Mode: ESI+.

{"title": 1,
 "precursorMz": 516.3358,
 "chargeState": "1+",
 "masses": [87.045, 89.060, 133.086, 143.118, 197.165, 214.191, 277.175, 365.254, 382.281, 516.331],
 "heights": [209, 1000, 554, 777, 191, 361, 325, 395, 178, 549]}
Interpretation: Low-mass fragments fit 89.060 C4H9O2+, 87.045 C4H7O2+. RT = 204 s

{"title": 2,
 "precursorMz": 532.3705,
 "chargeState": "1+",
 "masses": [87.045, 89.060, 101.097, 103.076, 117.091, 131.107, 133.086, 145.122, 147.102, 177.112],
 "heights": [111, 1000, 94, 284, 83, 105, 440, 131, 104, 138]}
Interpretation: Best ion formula, uncertain: C24H54NO11+. A better scan would help confirm this. Confidence 0.78. RT = 205 s

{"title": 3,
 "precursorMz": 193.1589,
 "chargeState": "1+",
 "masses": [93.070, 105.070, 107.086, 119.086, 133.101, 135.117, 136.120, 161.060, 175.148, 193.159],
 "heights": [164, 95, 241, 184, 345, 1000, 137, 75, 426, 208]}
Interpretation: Main product ions: 175.148 C13H19+, 135.117 C10H15+, 107.086 C8H11+. C13H21O+; most likely C13H20O as [M+H]+. No structure assigned. Confidence 0.80. RT = 213 s.
Chance of each structure for C13H20O [M+H]+: Ionone, CC(=O)C=CC1C(C)=CCCC1(C)C 10%; 1-(3-methyl-6-prop-1-en-2-ylcyclohex-2-en-1-yl)propan-2-one, C=C(C)C1CCC(C)=CC1CC(C)=O 5%; pseudoionone, CC(=O)C=CC=C(C)CCC=C(C)C 4%; not listed 81%

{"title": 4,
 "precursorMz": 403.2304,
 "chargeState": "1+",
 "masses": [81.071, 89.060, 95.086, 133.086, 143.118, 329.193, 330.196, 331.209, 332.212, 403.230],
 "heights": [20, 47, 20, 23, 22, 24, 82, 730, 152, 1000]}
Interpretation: Best ion formula, uncertain: C18H36NaO8+. Confidence 0.54. RT = 204 s

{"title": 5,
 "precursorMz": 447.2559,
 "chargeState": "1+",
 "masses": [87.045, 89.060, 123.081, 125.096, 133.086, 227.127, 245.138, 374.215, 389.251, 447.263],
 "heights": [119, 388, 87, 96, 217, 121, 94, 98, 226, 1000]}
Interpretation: Low-mass fragments fit 123.081 C8H11O+, 89.060 C4H9O2+, 87.045 C4H7O2+. RT = 209 s

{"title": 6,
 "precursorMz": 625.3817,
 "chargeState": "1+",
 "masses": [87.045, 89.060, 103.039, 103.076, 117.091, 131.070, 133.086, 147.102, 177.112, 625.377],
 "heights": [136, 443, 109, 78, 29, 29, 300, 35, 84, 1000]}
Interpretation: Candidate ion formulas, none certain: C31H53N4O9+ (score 0.11, explains 88%). Low-mass fragments fit 117.091 C6H13O2+, 103.076 C5H11O2+, 103.039 C4H7O3+, 89.060 C4H9O2+, 87.045 C4H7O2+. RT = 210 s

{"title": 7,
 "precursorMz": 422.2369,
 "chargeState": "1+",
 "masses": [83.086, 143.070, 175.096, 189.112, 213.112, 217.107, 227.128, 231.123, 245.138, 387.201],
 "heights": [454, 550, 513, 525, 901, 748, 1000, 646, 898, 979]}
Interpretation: Assigned ions: 387.201 C19H31O8+, 245.138 C12H21O5+, 231.123 C11H19O5+, 227.128 C12H19O4+, 217.107 C10H17O5+, 213.112 C11H17O4+. Best ion formula, uncertain: C19H36NO9+. RT = 213 s

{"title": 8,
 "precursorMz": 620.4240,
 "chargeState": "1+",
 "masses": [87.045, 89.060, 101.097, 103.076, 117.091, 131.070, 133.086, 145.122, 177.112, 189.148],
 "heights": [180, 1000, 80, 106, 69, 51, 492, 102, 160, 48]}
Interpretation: Low-mass fragments fit 117.091 C6H13O2+, 103.076 C5H11O2+, 101.097 C6H13O+, 89.060 C4H9O2+, 87.045 C4H7O2+. RT = 212 s

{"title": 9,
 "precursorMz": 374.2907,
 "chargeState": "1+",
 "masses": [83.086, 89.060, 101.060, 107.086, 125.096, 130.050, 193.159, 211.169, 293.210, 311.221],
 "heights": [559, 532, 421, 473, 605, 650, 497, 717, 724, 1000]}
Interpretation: Fragment formulas: 311.221 C18H31O4+, 293.210 C18H29O3+, 211.169 C13H23O2+, 130.050 C5H8NO3+. Best ion formula, uncertain: C20H40NO5+. Confidence 0.74. RT = 206 s

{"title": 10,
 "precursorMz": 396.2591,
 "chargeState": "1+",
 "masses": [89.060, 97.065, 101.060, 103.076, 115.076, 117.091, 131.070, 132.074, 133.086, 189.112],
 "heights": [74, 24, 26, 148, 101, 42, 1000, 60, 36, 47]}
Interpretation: Assigned ions: 131.070 C6H11O3+, 103.076 C5H11O2+. Best ion formula, uncertain: C18H38NO8+. Confidence 0.65. RT = 204 s

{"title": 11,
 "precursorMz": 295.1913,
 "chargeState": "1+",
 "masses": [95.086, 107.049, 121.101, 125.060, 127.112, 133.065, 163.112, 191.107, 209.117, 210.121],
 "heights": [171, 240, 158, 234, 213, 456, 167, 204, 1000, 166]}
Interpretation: C17H27O4+; most likely C17H26O4 as [M+H]+. No structure assigned. Confidence 0.88. RT = 207 s

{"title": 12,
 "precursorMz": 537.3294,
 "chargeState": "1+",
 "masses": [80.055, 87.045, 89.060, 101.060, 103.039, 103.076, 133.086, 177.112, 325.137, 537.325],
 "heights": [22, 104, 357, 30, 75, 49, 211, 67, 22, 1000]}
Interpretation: Low-mass fragments fit 103.076 C5H11O2+, 103.039 C4H7O3+, 101.060 C5H9O2+, 89.060 C4H9O2+, 87.045 C4H7O2+. RT = 205 s

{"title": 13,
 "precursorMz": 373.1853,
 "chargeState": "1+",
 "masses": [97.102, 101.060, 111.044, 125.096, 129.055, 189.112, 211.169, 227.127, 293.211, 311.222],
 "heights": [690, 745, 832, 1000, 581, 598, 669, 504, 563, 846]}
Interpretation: C18H29O8+; most likely C18H28O8 as [M+H]+. No structure assigned. A better scan would help confirm this. Confidence 0.72. RT = 205 s

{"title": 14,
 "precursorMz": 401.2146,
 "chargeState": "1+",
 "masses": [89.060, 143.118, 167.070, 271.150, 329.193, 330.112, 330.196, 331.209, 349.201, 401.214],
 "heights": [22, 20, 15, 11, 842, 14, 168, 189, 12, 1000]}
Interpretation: Assigned ions: 331.209 C15H32NaO6+, 329.193 C15H30NaO6+. Best ion formula, uncertain: C18H34NaO8+. Confidence 0.57. RT = 204 s

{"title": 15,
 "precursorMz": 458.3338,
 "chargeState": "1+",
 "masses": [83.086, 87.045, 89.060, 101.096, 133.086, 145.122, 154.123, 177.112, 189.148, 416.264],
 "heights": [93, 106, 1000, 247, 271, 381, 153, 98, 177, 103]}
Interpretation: Assigned ions: 145.122 C8H17O2+, 89.060 C4H9O2+. Best ion formula, uncertain: C21H48NO9+. Confidence 0.68. RT = 212 s

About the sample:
Listed for the study as a whole: Homo sapiens, environmental samples
Mass spectrometer: Orbitrap (Q-Exactive)
Study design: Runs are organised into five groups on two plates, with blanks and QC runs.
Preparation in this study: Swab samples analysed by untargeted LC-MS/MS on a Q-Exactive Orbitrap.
Run details: material: swab
Repository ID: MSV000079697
